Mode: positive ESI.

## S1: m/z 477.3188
67.055 3 C5H7+
69.071 3 C5H9+
81.071 5 C6H9+
83.086 3 C6H11+
91.055 5 C7H7+
93.071 3 C7H9+
95.086 4 C7H11+
445.293 17 C25H42NaO5+
477.319 100 C26H46NaO6+ (precursor)
Result: Best ion formula, uncertain: C26H46NaO6+. Estimated probability 0.51. Energy setting: 27.5.

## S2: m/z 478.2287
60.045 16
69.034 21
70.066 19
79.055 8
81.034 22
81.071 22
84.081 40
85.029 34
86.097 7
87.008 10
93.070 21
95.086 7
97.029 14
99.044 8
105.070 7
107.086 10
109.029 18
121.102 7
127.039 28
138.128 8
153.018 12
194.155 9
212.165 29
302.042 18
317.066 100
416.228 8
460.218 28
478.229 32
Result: Neutral losses: H2O to 460.218. By mass alone: 138.128 C9H16N+, 127.039 C6H7O3+, 121.102 C9H13+, 109.029 C6H5O2+, 107.086 C8H11+, 105.070 C8H9+, 99.044 C5H7O2+, 93.070 C7H9+, 87.008 C3H3O3+. No formula scored well. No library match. Energy setting: 27.5.

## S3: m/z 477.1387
69.034 4
85.029 8 C4H5O2+
97.029 4
153.018 3
167.034 8 C8H7O4+
184.037 3
255.065 7 C15H11O4+
283.060 5 C16H11O5+
299.055 6 C16H11O6+
300.062 14 C16H12O6+•
315.086 100 C17H15O6+
Result: Tentatively COc1ccc(-c2coc3cc(OC4OC(CO)C(O)C(O)C4O)c(OC)cc3c2=O)cc1O or a related isomer (C23H24O11, [M+H]+). Class: Isoflavonoids. Estimated probability 0.51. Energy setting: 27.5.

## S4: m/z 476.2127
55.055 23 C4H7+
67.055 36 C5H7+
69.034 21 C4H5O+
70.066 16
71.050 53 C4H7O+
79.055 18 C6H7+
81.034 15 C5H5O+
85.029 30 C4H5O2+
86.097 17
89.060 70 C4H9O2+
91.055 72 C7H7+
93.070 100 C7H9+
95.050 29 C6H7O+
97.029 16 C5H5O2+
97.065 24 C6H9O+
105.070 37 C8H9+
111.081 15 C7H11O+
119.086 16 C9H11+
121.065 19 C8H9O+
127.039 20 C6H7O3+
129.070 17 C10H9+
131.086 36 C10H11+
133.086 33 C6H13O3+
133.101 15 C10H13+
157.101 16 C12H13+
175.112 97 C12H15O+
177.127 58 C12H17O+
193.122 54 C12H17O2+
Result: Best ion formula, uncertain: C21H34NO11+. Estimated probability 0.78. Energy setting: 27.5.

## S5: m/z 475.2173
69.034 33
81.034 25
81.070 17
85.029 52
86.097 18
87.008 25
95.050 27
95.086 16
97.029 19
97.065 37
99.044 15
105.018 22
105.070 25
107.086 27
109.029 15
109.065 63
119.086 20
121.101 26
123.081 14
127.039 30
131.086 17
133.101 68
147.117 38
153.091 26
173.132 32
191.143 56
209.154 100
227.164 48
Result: By mass alone: 173.132 C13H17+, 153.091 C9H13O2+, 147.117 C11H15+, 133.101 C10H13+, 131.086 C10H11+, 127.039 C6H7O3+, 123.081 C8H11O+, 121.101 C9H13+, 119.086 C9H11+, 109.065 C7H9O+, 109.029 C6H5O2+, 105.070 C8H9+, 105.018 C3H5O4+, 99.044 C5H7O2+, 97.065 C6H9O+, 97.029 C5H5O2+, 95.086 C7H11+. No formula scored well. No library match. Energy setting: 27.5.

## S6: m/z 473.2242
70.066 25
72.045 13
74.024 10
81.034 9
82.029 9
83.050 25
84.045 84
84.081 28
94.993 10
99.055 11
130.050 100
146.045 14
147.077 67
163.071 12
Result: By mass alone: 147.077 C5H11N2O3+, 146.045 C5H8NO4+, 130.050 C5H8NO3+, 99.055 C4H7N2O+, 84.081 C5H10N+, 82.029 C4H4NO+. No formula scored well. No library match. Energy setting: 27.5.

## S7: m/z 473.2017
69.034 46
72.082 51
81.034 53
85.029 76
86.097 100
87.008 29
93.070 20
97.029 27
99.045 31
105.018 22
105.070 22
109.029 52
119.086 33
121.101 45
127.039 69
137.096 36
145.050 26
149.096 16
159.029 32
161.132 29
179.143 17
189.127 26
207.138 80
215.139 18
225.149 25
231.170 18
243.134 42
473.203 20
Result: Neutral losses: C12H20O10 to 149.096. By mass alone: 161.132 C12H17+, 159.029 C6H7O5+, 149.096 C10H13O+, 145.050 C6H9O4+, 137.096 C9H13O+, 127.039 C6H7O3+, 121.101 C9H13+, 119.086 C9H11+, 109.029 C6H5O2+, 105.070 C8H9+, 105.018 C3H5O4+, 99.045 C5H7O2+, 97.029 C5H5O2+, 93.070 C7H9+. No formula scored well. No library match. Energy setting: 27.5.

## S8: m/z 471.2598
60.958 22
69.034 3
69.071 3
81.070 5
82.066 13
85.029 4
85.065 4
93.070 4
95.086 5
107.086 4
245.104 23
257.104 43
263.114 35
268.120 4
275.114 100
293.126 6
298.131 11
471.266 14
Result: By mass alone: 95.086 C7H11+. Tentative formulas, best first: C25H35N4O5+ (78% of fragment height). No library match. Energy setting: 27.5.

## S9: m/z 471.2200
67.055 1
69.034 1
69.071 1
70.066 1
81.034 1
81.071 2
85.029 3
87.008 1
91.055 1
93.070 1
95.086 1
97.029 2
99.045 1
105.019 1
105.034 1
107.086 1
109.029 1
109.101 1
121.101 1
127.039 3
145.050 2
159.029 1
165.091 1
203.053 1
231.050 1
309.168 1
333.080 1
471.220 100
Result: Neutral losses: C6H10O5 to 309.168. By mass alone: 159.029 C6H7O5+, 145.050 C6H9O4+, 127.039 C6H7O3+, 121.101 C9H13+, 109.101 C8H13+, 109.029 C6H5O2+, 107.086 C8H11+, 105.019 C3H5O4+, 97.029 C5H5O2+, 95.086 C7H11+, 93.070 C7H9+, 91.055 C7H7+, 87.008 C3H3O3+, 81.034 C5H5O+. No formula scored well. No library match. Energy setting: 27.5.

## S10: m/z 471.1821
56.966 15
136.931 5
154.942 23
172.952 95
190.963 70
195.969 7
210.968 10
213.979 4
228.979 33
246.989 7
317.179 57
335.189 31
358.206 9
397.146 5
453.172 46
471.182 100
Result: Likely iron adduct ion: FeC17H39N2O7S+. Estimated probability 0.50. Energy setting: 27.5.

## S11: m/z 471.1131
208.037 61 C10H8O5+•
223.060 100 C11H11O5+
Result: Best ion formula, uncertain: C20H23O13+. Estimated probability 0.88. Energy setting: 27.5.

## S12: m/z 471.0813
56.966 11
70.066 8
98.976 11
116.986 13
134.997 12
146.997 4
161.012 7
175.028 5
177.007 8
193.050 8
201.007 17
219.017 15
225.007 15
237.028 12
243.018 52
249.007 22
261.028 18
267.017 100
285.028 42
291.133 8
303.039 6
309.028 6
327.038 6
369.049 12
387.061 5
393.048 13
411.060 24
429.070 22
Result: Neutral losses: C2H2O to 429.070, C2H4O2 to 411.060. No formula scored well. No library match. Energy setting: 27.5.

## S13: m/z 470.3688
56.966 4
57.071 20 C4H9+
67.055 4
69.071 4
71.086 42 C5H11+
73.066 7 C4H9O+
85.102 23 C6H13+
87.045 4 C4H7O2+
89.060 100 C4H9O2+
107.071 6 C4H11O3+
117.092 5 C6H13O2+
127.148 5 C9H19+
133.086 50 C6H13O3+
154.942 5
171.174 7 C11H23O+
172.952 18
177.112 18 C8H17O4+
190.963 17
215.201 12 C13H27O2+
228.978 7
259.227 8
317.178 13
327.201 8 C14H31O8+
335.190 6
453.172 11
453.342 11 C23H49O8+
Result: Tentatively CCCCCCCCCOCCOCCOCCOCCOCCOCCOCCO or a related isomer (C23H48O8, [M+NH4]+). Class: Organooxygen compounds. Estimated probability 0.52. Energy setting: 27.5.
Structure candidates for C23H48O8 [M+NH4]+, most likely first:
  CCCCCCCCCOCCOCCOCCOCCOCCOCCOCCO 0.39
  none of these 0.61

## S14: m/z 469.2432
55.055 21 C4H7+
67.055 25 C5H7+
69.034 29 C4H5O+
69.071 26 C5H9+
79.055 25 C6H7+
81.034 29 C5H5O+
81.071 59 C6H9+
83.050 22 C5H7O+
85.029 49 C4H5O2+
87.008 21 C3H3O3+
91.055 46 C7H7+
93.070 100 C7H9+
95.050 21 C6H7O+
95.086 47 C7H11+
97.029 19 C5H5O2+
105.070 56 C8H9+
107.086 51 C8H11+
109.029 20 C6H5O2+
109.102 50 C8H13+
111.081 36 C7H11O+
119.086 48 C9H11+
121.101 32 C9H13+
127.039 23 C6H7O3+
133.101 21 C10H13+
135.117 25 C10H15+
145.101 18 C11H13+
147.117 45 C11H15+
203.179 37 C15H23+
Result: Likely formula C24H36O9 ([M+H]+, ion C24H37O9+). Estimated probability 0.79. Energy setting: 27.5.

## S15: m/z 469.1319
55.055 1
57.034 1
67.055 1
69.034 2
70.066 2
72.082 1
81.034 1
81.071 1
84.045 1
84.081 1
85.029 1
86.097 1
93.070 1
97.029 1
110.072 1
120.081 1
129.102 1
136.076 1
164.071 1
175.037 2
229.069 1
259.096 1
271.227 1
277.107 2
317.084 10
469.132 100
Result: By mass alone: 136.076 C8H10NO+, 129.102 C6H13N2O+, 120.081 C8H10N+, 97.029 C5H5O2+, 93.070 C7H9+. No formula scored well. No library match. Energy setting: 27.5.

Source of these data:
Study organism: Hemerocallis fulva
Acquired on: Q Exactive
Title: Reference metabolome of Hemerocallis fulva, several tissues, redundant spectra removed
